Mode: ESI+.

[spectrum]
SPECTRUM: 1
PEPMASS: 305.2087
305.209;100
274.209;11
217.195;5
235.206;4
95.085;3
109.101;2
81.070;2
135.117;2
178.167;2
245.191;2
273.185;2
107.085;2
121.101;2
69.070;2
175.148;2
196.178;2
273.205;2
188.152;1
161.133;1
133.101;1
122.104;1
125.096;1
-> The ion is C17H30NaO3+. This ion alone may not settle the call. It comes off at 23.6 min.
Peak formulas, by exact mass: 305.209 precursor; 235.206 C16H27O+ (CH3NaO2 lost); 217.195 C16H25+ (CH5NaO3 lost); 175.148 C13H19+; 161.133 C12H17+; 135.117 C10H15+; 133.101 C10H13+; 125.096 C8H13O+; 121.101 C9H13+; 109.101 C8H13+; 107.085 C8H11+; 95.085 C7H11+; 81.070 C6H9+; 69.070 C5H9+

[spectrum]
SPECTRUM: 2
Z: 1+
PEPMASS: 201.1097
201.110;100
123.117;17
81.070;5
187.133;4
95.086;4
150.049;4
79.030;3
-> Tentative composition C8H18NaO4+. It comes off at 24.7 min.

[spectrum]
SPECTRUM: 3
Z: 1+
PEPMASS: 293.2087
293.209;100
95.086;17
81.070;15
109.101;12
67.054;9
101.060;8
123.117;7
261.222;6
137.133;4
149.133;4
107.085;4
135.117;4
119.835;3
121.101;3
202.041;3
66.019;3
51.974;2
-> Likely formula C16H30O3 ([M+Na]+, ion C16H30NaO3+). This ion alone may not settle the call. It comes off at 23.6 min.
Peak formulas, by exact mass: 293.209 precursor; 149.133 C11H17+; 137.133 C10H17+; 135.117 C10H15+; 123.117 C9H15+; 121.101 C9H13+; 109.101 C8H13+; 107.085 C8H11+; 101.060 C5H9O2+; 95.086 C7H11+; 81.070 C6H9+; 67.054 C5H7+

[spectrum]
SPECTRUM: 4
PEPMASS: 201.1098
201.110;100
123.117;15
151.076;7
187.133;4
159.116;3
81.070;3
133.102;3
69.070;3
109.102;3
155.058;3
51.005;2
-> Tentative composition C8H18NaO4+. This spectrum alone may not be enough to confirm it. It comes off at 24.0 min.

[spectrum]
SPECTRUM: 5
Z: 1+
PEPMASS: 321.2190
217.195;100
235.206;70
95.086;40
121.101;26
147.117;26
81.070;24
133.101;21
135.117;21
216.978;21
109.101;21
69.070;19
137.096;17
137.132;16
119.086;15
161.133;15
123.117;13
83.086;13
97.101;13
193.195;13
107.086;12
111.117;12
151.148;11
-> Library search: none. Tentative formulas, best first: C16H34O4P+, score 0.68; C21H30NaO+, score 0.08. Top candidate: [M+H]+ of C16H33O4P. Under C16H34O4P+: peaks explained: 235.206 C16H27O+, 217.195 C16H25+, 193.195 C14H25+, 161.133 C12H17+, 151.148 C11H19+, 147.117 C11H15+, 137.132 C10H17+, 137.096 C9H13O+, 135.117 C10H15+, 133.101 C10H13+, 123.117 C9H15+, 121.101 C9H13+, 119.086 C9H11+, 111.117 C8H15+, 109.101 C8H13+, 107.086 C8H11+, 97.101 C7H13+, 95.086 C7H11+, 83.086 C6H11+, 81.070 C6H9+, 69.070 C5H9+. It comes off at 23.6 min.

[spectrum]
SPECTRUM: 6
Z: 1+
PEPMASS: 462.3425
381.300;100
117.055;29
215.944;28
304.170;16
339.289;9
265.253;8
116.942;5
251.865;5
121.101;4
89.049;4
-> Likely formula C24H44O7 ([M+NH4]+, ion C24H48NO7+). It comes off at 24.5 min.
Peak formulas, by exact mass: 381.300 C23H41O4+ (CH7NO3 lost); 339.289 C21H39O3+; 265.253 C18H33O+; 121.101 C9H13+; 117.055 C5H9O3+

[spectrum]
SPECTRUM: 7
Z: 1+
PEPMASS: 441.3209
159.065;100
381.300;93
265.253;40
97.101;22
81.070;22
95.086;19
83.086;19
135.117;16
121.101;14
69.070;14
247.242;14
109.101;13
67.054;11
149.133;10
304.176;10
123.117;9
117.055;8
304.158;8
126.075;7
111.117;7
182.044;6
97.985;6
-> Likely formula C25H44O6 ([M+H]+, ion C25H45O6+). Likely class: Glycerolipids. It comes off at 25.1 min.
Peak formulas, by exact mass: 381.300 C23H41O4+ (C2H4O2 lost); 265.253 C18H33O+; 247.242 C18H31+; 159.065 C7H11O4+; 149.133 C11H17+; 135.117 C10H15+; 123.117 C9H15+; 121.101 C9H13+; 117.055 C5H9O3+; 111.117 C8H15+; 109.101 C8H13+; 97.101 C7H13+; 95.086 C7H11+; 83.086 C6H11+; 81.070 C6H9+; 69.070 C5H9+; 67.054 C5H7+

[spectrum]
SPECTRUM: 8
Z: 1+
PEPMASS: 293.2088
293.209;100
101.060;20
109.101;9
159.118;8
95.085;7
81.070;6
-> Likely formula C16H30O3 ([M+Na]+, ion C16H30NaO3+). This ion alone may not settle the call. It comes off at 23.9 min.
Peak formulas, by exact mass: 293.209 precursor; 159.118 C12H15+; 109.101 C8H13+; 101.060 C5H9O2+; 95.085 C7H11+; 81.070 C6H9+

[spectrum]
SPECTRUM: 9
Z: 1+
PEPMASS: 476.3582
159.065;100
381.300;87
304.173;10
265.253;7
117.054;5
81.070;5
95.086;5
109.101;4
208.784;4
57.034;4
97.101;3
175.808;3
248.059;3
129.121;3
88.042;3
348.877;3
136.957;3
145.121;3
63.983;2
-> Tentative composition C25H50NO7+. It comes off at 24.4 min.
Peak formulas, by exact mass: 381.300 C23H41O4+ (C2H9NO3 lost); 265.253 C18H33O+; 159.065 C7H11O4+; 117.054 C5H9O3+; 109.101 C8H13+; 95.086 C7H11+; 81.070 C6H9+

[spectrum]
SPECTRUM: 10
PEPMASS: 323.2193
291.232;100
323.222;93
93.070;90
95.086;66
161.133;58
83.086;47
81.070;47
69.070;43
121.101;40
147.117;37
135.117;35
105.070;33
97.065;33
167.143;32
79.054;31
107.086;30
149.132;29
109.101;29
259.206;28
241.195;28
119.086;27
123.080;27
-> Tentative composition C19H31O4+. It comes off at 24.7 min.
Peak formulas, by exact mass: 323.222 precursor; 259.206 C18H27O+ (CH2O2 + H2O lost); 241.195 C18H25+ (CH6O4 lost); 167.143 C11H19O+; 161.133 C12H17+; 149.132 C11H17+; 147.117 C11H15+; 135.117 C10H15+; 123.080 C8H11O+; 121.101 C9H13+; 119.086 C9H11+; 109.101 C8H13+; 107.086 C8H11+; 105.070 C8H9+; 97.065 C6H9O+; 95.086 C7H11+; 93.070 C7H9+; 83.086 C6H11+; 81.070 C6H9+; 79.054 C6H7+; 69.070 C5H9+

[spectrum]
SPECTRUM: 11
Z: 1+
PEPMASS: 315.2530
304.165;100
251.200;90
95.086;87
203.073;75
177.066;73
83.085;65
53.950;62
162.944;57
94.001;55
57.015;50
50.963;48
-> The ion is C18H35O4+. A better scan would help confirm this. It comes off at 24.5 min.

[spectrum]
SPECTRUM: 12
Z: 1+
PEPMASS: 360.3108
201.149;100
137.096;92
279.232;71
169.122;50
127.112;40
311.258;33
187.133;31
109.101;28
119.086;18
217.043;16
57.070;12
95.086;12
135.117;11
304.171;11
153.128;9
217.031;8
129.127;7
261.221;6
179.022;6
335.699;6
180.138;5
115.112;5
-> Likely formula C20H38O4 ([M+NH4]+, ion C20H42NO4+). It comes off at 24.3 min.
Peak formulas, by exact mass: 311.258 C19H35O3+ (CH7NO lost); 279.232 C18H31O2+ (C2H11NO2 lost); 261.221 C18H29O+ (C2H13NO3 lost); 201.149 C11H21O3+; 187.133 C10H19O3+; 180.138 C11H18NO+; 169.122 C10H17O2+; 153.128 C10H17O+; 137.096 C9H13O+; 135.117 C10H15+; 129.127 C8H17O+; 127.112 C8H15O+; 119.086 C9H11+; 115.112 C7H15O+; 109.101 C8H13+; 95.086 C7H11+; 57.070 C4H9+

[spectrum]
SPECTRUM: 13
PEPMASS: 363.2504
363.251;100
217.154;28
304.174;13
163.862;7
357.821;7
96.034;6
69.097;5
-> Tentative composition C20H36NaO4+. This ion alone may not settle the call. It comes off at 24.4 min.

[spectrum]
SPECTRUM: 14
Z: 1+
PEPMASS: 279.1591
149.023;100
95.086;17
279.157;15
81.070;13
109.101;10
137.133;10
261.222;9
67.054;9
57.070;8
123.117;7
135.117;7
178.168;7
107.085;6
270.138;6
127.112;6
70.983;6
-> Likely formula C16H22O4 ([M+H]+, ion C16H23O4+). Likely class: Benzene and substituted derivatives. It comes off at 23.9 min.
Peak formulas, by exact mass: 279.157 precursor; 149.023 C8H5O3+; 137.133 C10H17+; 135.117 C10H15+; 127.112 C8H15O+; 123.117 C9H15+; 109.101 C8H13+; 107.085 C8H11+; 95.086 C7H11+; 81.070 C6H9+; 67.054 C5H7+; 57.070 C4H9+
Chance of each structure for C16H22O4 [M+H]+: Dibutyl phthalate, CCCCOC(=O)c1ccccc1C(=O)OCCCC: 0.30; Diisobutyl phthalate, CC(C)COC(=O)c1ccccc1C(=O)OCC(C)C: 0.06; something else: 0.64

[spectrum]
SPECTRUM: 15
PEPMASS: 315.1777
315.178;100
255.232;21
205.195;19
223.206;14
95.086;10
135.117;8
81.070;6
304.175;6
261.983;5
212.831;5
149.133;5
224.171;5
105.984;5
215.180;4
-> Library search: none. No confident formula. By mass alone: 149.133 C11H17+, 135.117 C10H15+, 95.086 C7H11+, 81.070 C6H9+. It comes off at 24.9 min.

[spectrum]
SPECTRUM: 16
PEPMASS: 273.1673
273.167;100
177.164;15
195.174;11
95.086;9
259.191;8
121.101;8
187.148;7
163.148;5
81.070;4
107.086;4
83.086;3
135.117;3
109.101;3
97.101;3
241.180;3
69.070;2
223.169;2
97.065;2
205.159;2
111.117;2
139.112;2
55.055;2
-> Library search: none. No confident formula. By mass alone: 163.148 C12H19+, 135.117 C10H15+, 121.101 C9H13+, 111.117 C8H15+, 109.101 C8H13+, 107.086 C8H11+, 97.101 C7H13+, 95.086 C7H11+, 83.086 C6H11+, 81.070 C6H9+, 69.070 C5H9+, 55.055 C4H7+. It comes off at 23.6 min.

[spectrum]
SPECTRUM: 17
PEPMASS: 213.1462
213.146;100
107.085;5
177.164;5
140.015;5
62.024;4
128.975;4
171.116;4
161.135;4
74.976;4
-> The ion is C10H22NaO3+. This ion alone may not settle the call. It comes off at 24.8 min.

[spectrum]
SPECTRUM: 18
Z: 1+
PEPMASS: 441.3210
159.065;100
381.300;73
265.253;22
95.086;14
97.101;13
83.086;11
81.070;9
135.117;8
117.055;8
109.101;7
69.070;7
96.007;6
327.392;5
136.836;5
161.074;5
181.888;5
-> Tentative composition C25H45O6+. It comes off at 24.4 min.
Peak formulas, by exact mass: 381.300 C23H41O4+ (C2H4O2 lost); 265.253 C18H33O+; 159.065 C7H11O4+; 135.117 C10H15+; 117.055 C5H9O3+; 109.101 C8H13+; 97.101 C7H13+; 95.086 C7H11+; 83.086 C6H11+; 81.070 C6H9+; 69.070 C5H9+

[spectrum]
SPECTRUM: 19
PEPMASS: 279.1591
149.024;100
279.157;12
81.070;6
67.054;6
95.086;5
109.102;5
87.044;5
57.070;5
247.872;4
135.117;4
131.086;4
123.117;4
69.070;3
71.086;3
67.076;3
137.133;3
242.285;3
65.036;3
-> Likely formula C16H22O4 ([M+H]+, ion C16H23O4+). It comes off at 25.4 min.
Peak formulas, by exact mass: 279.157 precursor; 149.024 C8H5O3+; 109.102 C8H13+; 95.086 C7H11+; 87.044 C4H7O2+; 81.070 C6H9+; 67.054 C5H7+; 57.070 C4H9+
Chance of each structure for C16H22O4 [M+H]+: Dibutyl phthalate, CCCCOC(=O)c1ccccc1C(=O)OCCCC: 0.30; Diisobutyl phthalate, CC(C)COC(=O)c1ccccc1C(=O)OCC(C)C: 0.08; something else: 0.62

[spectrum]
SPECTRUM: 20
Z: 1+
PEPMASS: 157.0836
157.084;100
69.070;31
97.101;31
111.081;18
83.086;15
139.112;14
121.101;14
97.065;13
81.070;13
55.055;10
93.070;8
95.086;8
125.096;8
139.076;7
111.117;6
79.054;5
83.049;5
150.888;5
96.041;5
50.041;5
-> Tentative composition C6H14NaO3+. A better scan would help confirm this. It comes off at 23.5 min.

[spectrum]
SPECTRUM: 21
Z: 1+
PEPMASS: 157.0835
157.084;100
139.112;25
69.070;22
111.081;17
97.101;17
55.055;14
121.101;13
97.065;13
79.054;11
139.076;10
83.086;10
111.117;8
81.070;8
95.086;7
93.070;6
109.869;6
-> Tentative composition C6H14NaO3+. A better scan would help confirm this. It comes off at 23.9 min.

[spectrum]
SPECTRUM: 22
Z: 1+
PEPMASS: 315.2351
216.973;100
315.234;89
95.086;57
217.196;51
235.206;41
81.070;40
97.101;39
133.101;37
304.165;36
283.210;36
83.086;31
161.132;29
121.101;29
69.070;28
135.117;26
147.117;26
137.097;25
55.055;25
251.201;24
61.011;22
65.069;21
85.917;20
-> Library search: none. No confident formula. Losses from the precursor: CH4O to 283.210. By mass alone: 97.101 C7H13+, 95.086 C7H11+, 83.086 C6H11+, 81.070 C6H9+, 69.070 C5H9+, 55.055 C4H7+. It comes off at 24.0 min.

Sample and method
Listed for the study as a whole: Synechococcus, environmental samples
Instrument: Q Exactive HF
Preparation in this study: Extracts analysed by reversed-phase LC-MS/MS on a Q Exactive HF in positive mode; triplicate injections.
Method: positive mode LC-MS/MS, Q Exactive HF
Title: DOM Interlab-LCMS 2021 - Lab24
Keywords: InterLab Study, DOM
Repository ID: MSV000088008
